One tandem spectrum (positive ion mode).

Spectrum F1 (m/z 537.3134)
[89.0598, 1] <C4H9O2+>
[113.0595, 13] <C6H9O2+>
[133.0858, 1] <C6H13O3+>
[157.1222, 9] <C9H17O2+>
[249.1936, 1] <C13H26N2NaO+>
[251.1726, 15] <C12H24N2NaO2+>
[255.1693, 1] <C13H23N2O3+>
[277.1521, 1] <C13H22N2NaO3+>
[293.2195, 1] <C15H30N2NaO2+>
[319.1989, 2] <C16H28N2NaO3+>
[321.1779, 9] <C15H26N2NaO4+>
[337.2093, 7] <C16H30N2NaO4+>
[381.1992, 14] <C17H30N2NaO6+>
[407.2147, 13] <C19H32N2NaO6+>
[449.2991, 3]
[451.2775, 17] <C22H40N2NaO6+ loss of C4H6O2>
[493.3248, 2] <C25H46N2NaO6+ loss of CO2>
[537.3141, 100] <precursor>
Which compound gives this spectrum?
Best ion formula, uncertain: C26H46N2NaO8+. Retention 5.6 min.

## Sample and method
Organism: Homo sapiens
Acquired on: Q Exactive
Clinical group: no disease reported
Method: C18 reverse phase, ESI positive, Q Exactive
Material: tooth powder
Extract: methanol-water (1:1)
Project: phase2 1000 teeth
